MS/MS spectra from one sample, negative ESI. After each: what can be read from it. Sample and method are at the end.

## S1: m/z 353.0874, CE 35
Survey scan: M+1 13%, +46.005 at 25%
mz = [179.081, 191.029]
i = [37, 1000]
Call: The ion is C16H17O9-. This scan alone may not settle the call. Some main peaks are unassigned, so the spectrum may be mixed. RT = 2203 s

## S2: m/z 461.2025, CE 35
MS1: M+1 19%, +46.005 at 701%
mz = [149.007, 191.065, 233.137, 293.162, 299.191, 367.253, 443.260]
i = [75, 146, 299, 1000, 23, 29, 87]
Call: Candidate ion formulas, none certain: C23H30FN4O3S-, score 0.25. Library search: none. RT = 2211 s

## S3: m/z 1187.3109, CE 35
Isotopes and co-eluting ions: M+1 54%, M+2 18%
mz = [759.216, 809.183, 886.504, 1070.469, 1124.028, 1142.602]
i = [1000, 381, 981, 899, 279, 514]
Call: Best ion formula, uncertain: C54H59O30-. Another ion of the same compound would help confirm this. Some main peaks are unassigned, so the spectrum may be mixed. RT = 2215 s

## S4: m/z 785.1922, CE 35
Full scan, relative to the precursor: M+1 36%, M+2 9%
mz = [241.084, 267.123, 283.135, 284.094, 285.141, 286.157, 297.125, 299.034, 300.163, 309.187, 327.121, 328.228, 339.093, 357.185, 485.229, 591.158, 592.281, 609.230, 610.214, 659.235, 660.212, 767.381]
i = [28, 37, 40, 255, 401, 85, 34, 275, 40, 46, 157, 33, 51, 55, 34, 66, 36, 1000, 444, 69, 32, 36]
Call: Best ion formula, uncertain: C37H37O19-. This scan alone may not settle the call. RT = 2216 s

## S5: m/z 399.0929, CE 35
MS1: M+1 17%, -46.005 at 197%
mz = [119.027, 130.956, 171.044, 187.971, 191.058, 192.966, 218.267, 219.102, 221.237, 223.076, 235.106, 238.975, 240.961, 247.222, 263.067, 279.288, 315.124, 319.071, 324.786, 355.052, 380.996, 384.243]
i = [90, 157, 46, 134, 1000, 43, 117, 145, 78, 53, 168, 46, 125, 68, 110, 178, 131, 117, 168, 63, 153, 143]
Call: Best ion formula, uncertain: C17H19O11-. Some main peaks are unassigned, so the spectrum may be mixed. RT = 2218 s

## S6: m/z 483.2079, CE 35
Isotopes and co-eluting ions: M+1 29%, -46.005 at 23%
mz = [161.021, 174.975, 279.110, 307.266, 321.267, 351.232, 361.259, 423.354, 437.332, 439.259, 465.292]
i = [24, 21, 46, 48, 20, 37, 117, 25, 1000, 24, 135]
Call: Best ion formula, uncertain: C20H35O13-. This scan alone may not settle the call. Some main peaks are unassigned, so the spectrum may be mixed. RT = 2219 s

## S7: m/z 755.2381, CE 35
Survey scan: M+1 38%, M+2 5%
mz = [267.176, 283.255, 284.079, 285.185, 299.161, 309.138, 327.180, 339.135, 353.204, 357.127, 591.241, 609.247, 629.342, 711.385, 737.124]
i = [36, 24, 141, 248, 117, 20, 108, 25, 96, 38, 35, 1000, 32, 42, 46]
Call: Best ion formula, uncertain: C34H43O19-. This scan alone may not settle the call. Some main peaks are unassigned, so the spectrum may be mixed. RT = 2228 s

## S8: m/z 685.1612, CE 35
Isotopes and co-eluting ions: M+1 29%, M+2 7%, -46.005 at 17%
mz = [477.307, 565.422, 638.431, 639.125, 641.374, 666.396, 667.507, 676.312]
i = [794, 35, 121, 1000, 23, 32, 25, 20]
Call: Best ion formula, uncertain: C29H33O19-. This scan alone may not settle the call. RT = 2228 s

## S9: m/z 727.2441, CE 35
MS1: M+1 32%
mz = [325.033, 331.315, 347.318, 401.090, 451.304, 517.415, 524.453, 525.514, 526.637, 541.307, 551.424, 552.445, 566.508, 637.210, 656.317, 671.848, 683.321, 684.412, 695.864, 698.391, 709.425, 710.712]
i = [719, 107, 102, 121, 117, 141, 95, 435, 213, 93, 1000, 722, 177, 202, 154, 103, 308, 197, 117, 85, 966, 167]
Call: Best ion formula, uncertain: C33H43O18-. This scan alone may not settle the call. Some main peaks are unassigned, so the spectrum may be mixed. RT = 2243 s

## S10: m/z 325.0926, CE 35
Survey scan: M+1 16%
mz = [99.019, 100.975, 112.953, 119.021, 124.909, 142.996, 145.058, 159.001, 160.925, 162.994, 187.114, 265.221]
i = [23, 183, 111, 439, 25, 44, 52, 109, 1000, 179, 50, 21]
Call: Best ion formula, uncertain: C15H17O8-. This scan alone may not settle the call. Some main peaks are unassigned, so the spectrum may be mixed. RT = 2245 s

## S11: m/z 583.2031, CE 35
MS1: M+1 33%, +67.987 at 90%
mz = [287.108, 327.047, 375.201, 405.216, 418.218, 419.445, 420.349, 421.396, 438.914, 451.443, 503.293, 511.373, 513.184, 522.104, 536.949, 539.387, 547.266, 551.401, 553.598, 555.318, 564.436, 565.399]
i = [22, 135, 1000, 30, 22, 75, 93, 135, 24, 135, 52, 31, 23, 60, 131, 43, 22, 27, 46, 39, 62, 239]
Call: Best ion formula, uncertain: C27H35O14-. This scan alone may not settle the call. RT = 2250 s

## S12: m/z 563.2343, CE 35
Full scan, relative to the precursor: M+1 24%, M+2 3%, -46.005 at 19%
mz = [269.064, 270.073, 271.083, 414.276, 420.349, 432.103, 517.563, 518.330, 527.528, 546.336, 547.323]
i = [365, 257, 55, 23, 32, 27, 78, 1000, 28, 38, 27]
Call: Best ion formula, uncertain: C25H39O14-. This scan alone may not settle the call. Some main peaks are unassigned, so the spectrum may be mixed. RT = 2261 s

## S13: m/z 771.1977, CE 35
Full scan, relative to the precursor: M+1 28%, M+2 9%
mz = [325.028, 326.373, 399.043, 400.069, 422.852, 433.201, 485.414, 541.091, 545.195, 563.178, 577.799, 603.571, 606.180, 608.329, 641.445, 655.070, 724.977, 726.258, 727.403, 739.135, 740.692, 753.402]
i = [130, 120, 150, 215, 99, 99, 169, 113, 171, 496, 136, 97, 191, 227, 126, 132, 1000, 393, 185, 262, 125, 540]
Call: Best ion formula, uncertain: C33H39O21-. Some main peaks are unassigned, so the spectrum may be mixed. RT = 2272 s

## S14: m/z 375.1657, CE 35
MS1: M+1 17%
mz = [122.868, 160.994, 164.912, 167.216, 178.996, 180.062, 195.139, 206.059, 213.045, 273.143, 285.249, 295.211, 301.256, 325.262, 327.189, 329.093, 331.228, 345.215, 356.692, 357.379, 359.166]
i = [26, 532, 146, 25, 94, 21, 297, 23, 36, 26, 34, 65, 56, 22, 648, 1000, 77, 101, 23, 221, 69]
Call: The ion is C17H27O9-. This scan alone may not settle the call. Some main peaks are unassigned, so the spectrum may be mixed. RT = 2275 s

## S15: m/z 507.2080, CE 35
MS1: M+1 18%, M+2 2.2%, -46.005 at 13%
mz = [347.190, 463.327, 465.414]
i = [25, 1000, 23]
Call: Best ion formula, uncertain: C22H35O13-. This scan alone may not settle the call. Some main peaks are unassigned, so the spectrum may be mixed. RT = 2278 s

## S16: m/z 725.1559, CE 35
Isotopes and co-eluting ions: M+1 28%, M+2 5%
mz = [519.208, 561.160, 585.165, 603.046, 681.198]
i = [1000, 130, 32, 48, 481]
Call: Best ion formula, uncertain: C31H33O20-. This scan alone may not settle the call. RT = 2279 s

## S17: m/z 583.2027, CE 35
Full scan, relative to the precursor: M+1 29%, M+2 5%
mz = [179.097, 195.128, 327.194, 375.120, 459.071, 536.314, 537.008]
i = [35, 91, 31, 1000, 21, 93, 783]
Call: Best ion formula, uncertain: C27H35O14-. This scan alone may not settle the call. Some main peaks are unassigned, so the spectrum may be mixed. RT = 2288 s

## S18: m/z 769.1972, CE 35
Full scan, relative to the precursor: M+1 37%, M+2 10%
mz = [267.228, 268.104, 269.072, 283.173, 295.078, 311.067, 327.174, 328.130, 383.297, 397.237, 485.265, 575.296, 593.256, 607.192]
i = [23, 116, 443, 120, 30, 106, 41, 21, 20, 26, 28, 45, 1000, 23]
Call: Best ion formula, uncertain: C37H37O18-. This scan alone may not settle the call. Some main peaks are unassigned, so the spectrum may be mixed. RT = 2297 s

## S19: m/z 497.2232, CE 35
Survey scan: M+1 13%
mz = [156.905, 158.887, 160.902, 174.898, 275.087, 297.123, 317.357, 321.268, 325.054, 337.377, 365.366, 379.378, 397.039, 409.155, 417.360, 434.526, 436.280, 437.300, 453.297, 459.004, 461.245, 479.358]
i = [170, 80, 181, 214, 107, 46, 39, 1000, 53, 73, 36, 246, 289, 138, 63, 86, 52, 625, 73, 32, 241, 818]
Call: Best ion formula, uncertain: C21H37O13-. This scan alone may not settle the call. Some main peaks are unassigned, so the spectrum may be mixed. RT = 2300 s

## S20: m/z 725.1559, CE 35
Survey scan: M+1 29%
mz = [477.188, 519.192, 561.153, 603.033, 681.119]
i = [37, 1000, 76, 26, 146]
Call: Best ion formula, uncertain: C29H32F3O18-. Another ion of the same compound would help confirm this. RT = 2307 s

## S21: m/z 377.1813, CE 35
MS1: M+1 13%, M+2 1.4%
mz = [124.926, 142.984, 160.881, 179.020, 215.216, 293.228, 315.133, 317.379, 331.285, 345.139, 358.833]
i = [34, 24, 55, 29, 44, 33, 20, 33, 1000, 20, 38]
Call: Best ion formula, uncertain: C17H29O9-. This scan alone may not settle the call. Some main peaks are unassigned, so the spectrum may be mixed. RT = 2309 s

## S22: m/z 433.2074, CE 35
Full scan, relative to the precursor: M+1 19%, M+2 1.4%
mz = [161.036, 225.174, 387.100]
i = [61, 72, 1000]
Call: Best ion formula, uncertain: C20H33O10-. This scan alone may not settle the call. Some main peaks are unassigned, so the spectrum may be mixed. RT = 2309 s

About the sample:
Listed for the study as a whole: Petroselinum crispum, blank sample
Mass spectrometer: LTQ-FT (Thermo Fisher Scientific)
Run details: tissue: shoot; organism: Petroselinum crispum; treatment: cultivation shelf grown, 15N labeled
Data set: LC-MS analysis of parsley
